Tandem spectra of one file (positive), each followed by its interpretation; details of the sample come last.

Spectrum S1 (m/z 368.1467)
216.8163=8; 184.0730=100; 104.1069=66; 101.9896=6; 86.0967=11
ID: Best ion formula, uncertain: C14H27NO8P+. This ion alone may not settle the call. RT 26 s.
Peak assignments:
86.0967: C5H12N+
104.1069: C5H14NO+
184.0730: C5H15NO4P+

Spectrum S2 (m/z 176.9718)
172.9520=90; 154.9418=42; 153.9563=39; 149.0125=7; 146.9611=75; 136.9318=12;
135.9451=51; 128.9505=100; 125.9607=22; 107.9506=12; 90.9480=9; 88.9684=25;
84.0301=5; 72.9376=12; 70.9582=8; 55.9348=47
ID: Likely iron adduct ion: FeC4H6N2ONa+. RT 38 s.

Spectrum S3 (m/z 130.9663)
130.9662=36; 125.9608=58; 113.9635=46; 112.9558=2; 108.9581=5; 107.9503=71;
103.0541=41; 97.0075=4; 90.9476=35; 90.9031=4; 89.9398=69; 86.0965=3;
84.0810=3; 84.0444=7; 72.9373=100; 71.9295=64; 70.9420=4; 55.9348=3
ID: Reads as inorganic or metal-containing ion. RT 33 s.

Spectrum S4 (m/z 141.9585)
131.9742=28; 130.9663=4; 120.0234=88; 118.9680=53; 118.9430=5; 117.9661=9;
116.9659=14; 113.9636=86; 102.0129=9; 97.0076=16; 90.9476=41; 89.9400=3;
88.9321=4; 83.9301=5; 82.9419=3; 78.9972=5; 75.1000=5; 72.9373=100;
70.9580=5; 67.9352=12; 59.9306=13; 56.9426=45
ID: Reads as inorganic or metal-containing ion. RT 55 s.

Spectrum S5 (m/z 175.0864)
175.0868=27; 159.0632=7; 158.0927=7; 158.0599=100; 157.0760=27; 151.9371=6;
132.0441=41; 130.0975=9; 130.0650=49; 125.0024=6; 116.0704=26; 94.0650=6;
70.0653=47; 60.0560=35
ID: Likely formula C10H10N2O ([M+H]+, ion C10H11N2O+). RT 30 s.
Peak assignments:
70.0653: C4H8N+
94.0650: C6H8N+ (C4H3NO lost)
130.0650: C9H8N+ (CH3NO lost)
132.0441: C8H6NO+ (C2H5N lost)
157.0760: C10H9N2+ (H2O lost)
158.0599: C10H8NO+ (NH3 lost)
175.0868: precursor

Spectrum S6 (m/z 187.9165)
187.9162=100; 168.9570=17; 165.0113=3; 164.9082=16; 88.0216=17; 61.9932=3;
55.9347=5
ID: Reads as inorganic or metal-containing ion. RT 33 s.

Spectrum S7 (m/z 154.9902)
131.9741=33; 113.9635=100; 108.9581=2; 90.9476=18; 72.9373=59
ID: Reads as inorganic or metal-containing ion. RT 39 s.

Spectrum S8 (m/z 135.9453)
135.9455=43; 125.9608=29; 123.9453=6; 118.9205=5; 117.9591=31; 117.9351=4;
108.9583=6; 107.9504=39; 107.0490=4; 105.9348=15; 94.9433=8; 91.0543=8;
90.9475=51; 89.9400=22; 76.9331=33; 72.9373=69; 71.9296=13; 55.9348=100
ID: Reads as inorganic or metal-containing ion. RT 43 s.

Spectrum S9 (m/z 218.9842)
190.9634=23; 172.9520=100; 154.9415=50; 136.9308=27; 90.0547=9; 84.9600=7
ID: Reads as inorganic or metal-containing ion. RT 41 s.

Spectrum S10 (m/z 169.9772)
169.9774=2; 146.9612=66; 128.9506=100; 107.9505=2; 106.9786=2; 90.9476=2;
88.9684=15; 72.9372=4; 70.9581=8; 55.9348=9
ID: Reads as inorganic or metal-containing ion. RT 52 s.

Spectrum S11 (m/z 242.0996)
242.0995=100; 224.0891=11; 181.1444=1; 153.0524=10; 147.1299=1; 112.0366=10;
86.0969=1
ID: Likely pantothenic acid, CC(C)(CO)C(O)C(=O)NCCC(=O)O (C9H17NO5, [M+Na]+). RT 32 s.
Peak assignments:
86.0969: C5H12N+
112.0366: C3H7NNaO2+
153.0524: C6H10NaO3+ (C3H7NO2 lost)
224.0891: C9H15NNaO4+ (H2O lost)
242.0995: precursor
Ranked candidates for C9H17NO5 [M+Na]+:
pantothenic acid, CC(C)(CO)C(O)C(=O)NCCC(=O)O: 85%
none of these: 15%

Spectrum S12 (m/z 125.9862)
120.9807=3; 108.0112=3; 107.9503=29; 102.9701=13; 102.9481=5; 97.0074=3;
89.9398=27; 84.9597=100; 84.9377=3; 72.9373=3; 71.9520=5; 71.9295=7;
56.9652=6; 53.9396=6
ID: Reads as inorganic or metal-containing ion. RT 34 s.

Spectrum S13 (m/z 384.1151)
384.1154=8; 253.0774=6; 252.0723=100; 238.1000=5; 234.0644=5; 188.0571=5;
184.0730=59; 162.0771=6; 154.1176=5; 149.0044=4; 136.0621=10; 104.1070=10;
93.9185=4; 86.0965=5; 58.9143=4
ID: Precursor loses C5H8O4 to 252.0723. Candidate ion formulas, none certain: C14H18N5O8+ 0.55. Top candidate: [M+H]+ of C14H17N5O8. Under C14H18N5O8+: fragment formulas: 252.0723 C9H10N5O4+, 188.0571 C8H6N5O+, 162.0771 C7H8N5+, 136.0621 C5H6N5+, 86.0965 C5H12N+. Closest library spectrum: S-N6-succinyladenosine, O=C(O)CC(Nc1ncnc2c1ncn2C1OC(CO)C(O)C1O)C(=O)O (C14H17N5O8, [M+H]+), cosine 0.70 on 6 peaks; too weak to name it. RT 34 s.

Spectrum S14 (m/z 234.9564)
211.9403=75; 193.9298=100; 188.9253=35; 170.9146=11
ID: Reads as inorganic or metal-containing ion. RT 56 s.

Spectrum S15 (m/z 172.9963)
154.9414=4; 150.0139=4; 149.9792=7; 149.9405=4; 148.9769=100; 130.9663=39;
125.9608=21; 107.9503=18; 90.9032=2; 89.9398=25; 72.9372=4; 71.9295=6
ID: Reads as inorganic or metal-containing ion. RT 54 s.

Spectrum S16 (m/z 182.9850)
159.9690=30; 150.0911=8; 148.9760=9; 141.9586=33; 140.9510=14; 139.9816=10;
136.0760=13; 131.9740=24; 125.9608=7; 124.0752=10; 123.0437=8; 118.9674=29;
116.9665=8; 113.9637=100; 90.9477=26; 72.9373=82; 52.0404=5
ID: Reads as inorganic or metal-containing ion. RT 33 s.

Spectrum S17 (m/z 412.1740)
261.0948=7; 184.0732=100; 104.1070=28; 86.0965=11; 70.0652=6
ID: A weak lead: LPC 8:2;O2, C16H30NO9P, [M+H]+. RT 25 s.
Peak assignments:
70.0652: C4H8N+
86.0965: C5H12N+
104.1070: C5H14NO+
184.0732: C5H15NO4P+

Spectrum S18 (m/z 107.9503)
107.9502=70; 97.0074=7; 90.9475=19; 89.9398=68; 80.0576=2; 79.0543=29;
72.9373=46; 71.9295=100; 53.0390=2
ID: Reads as inorganic or metal-containing ion. RT 34 s.

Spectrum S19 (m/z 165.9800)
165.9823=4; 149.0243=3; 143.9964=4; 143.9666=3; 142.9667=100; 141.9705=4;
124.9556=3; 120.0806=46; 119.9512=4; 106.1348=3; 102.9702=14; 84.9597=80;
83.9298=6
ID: Reads as inorganic or metal-containing ion. RT 47 s.

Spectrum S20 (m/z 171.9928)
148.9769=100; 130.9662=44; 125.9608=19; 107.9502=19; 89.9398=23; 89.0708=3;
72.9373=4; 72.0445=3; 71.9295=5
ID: Reads as inorganic or metal-containing ion. RT 43 s.

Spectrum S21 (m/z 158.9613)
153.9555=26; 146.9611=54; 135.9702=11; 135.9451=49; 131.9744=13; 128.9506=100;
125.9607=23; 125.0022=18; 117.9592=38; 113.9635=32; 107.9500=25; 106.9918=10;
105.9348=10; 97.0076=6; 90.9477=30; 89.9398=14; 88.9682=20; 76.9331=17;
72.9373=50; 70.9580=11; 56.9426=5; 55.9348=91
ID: Reads as inorganic or metal-containing ion. RT 45 s.

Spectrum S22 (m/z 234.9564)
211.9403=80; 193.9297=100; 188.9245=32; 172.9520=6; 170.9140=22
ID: Reads as inorganic or metal-containing ion. RT 26 s.

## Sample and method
Sample origin: Mus musculus
Acquired on: Q Exactive
Extract: methanol-water (1:1)
Method: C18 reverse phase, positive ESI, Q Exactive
Sex: female
Dataset: ABX 3D Mouse Plates 17-21
